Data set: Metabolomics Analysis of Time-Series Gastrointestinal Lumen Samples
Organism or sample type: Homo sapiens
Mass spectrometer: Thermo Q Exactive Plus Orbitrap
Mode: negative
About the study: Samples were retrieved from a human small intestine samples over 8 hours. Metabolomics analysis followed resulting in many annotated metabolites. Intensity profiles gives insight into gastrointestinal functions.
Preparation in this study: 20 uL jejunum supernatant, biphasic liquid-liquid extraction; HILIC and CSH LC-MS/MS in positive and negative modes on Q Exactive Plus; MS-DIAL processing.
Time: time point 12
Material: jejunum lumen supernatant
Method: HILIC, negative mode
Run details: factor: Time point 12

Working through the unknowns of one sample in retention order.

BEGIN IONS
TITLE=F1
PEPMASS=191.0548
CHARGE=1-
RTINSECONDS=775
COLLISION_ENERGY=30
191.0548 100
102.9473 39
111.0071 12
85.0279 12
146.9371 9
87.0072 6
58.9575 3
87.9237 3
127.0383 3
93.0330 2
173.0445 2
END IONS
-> The ion is C7H11O6-.

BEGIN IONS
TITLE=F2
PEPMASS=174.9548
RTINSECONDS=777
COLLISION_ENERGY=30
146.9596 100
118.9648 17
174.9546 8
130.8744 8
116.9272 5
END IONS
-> Reads as calcium adduct ion (CaC3H3O6-). (p = 0.89)

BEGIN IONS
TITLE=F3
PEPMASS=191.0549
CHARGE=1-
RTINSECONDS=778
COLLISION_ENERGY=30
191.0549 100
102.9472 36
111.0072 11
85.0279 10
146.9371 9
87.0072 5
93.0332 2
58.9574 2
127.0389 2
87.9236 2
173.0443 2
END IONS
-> The ion is C7H11O6-.

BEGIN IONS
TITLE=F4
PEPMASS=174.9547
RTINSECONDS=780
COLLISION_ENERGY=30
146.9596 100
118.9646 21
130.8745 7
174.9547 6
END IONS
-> Reads as calcium adduct ion (CaC3H3O6-). (p = 0.89)

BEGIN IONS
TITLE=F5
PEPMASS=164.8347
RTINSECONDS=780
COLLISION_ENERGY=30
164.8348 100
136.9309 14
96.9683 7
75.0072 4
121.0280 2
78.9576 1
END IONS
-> Reads as inorganic or metal-containing ion. (p = 0.80)

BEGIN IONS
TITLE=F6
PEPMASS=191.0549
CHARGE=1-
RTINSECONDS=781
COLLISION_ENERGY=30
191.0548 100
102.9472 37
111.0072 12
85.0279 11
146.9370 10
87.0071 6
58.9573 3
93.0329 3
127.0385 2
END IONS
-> The ion is C7H11O6-.

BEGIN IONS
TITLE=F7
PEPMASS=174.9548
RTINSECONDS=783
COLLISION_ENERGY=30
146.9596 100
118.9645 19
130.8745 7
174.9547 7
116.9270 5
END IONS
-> Reads as calcium adduct ion (CaC3H3O6-). (p = 0.89)

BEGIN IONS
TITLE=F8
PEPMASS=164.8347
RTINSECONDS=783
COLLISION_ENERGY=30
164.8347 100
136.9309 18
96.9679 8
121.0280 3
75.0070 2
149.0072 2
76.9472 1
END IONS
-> Reads as inorganic or metal-containing ion. (p = 0.80)

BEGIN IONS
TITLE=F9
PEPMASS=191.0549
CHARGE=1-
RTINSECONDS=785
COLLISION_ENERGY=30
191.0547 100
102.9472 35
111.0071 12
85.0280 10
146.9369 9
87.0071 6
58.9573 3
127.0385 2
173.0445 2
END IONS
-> The ion is C7H11O6-.

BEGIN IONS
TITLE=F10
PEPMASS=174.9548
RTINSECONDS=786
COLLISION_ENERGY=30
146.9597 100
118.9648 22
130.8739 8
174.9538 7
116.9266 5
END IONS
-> Reads as calcium adduct ion (CaC3H3O6-). (p = 0.89)

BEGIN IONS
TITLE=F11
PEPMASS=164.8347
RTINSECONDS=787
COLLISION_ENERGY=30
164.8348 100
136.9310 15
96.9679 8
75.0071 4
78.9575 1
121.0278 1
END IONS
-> Reads as inorganic or metal-containing ion. (p = 0.80)

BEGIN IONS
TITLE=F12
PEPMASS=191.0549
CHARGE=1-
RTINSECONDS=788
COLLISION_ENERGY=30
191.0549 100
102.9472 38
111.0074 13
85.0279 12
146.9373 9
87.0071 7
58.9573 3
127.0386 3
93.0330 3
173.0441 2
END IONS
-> The ion is C7H11O6-.

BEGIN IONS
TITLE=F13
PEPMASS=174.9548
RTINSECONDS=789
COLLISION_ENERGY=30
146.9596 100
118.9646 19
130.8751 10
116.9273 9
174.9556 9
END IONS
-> Reads as calcium adduct ion (CaC3H3O6-). (p = 0.89)

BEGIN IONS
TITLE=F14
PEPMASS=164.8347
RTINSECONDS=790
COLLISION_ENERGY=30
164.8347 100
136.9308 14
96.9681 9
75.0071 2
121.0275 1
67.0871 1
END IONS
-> Reads as inorganic or metal-containing ion. (p = 0.80)

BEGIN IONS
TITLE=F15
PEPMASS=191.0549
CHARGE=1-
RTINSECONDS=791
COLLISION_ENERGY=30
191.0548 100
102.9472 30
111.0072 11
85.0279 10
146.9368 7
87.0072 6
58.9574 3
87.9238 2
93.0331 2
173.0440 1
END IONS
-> The ion is C7H11O6-.

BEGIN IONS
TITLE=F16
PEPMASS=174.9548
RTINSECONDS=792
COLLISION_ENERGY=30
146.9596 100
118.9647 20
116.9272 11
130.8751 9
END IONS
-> Reads as calcium adduct ion (CaC3H3O6-). (p = 0.89)

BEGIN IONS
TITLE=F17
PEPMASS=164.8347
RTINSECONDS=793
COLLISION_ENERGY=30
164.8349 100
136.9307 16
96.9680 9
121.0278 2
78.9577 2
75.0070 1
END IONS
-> Reads as inorganic or metal-containing ion. (p = 0.80)

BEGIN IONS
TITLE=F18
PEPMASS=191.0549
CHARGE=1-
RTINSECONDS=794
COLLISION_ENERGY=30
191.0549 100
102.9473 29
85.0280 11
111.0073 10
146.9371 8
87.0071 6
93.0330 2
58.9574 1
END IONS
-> The ion is C7H11O6-.

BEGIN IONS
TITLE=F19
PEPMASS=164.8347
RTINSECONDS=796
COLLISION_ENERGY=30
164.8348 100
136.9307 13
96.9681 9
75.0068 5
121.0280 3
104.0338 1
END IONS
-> Reads as inorganic or metal-containing ion. This scan alone may not settle the call. (p = 0.77)
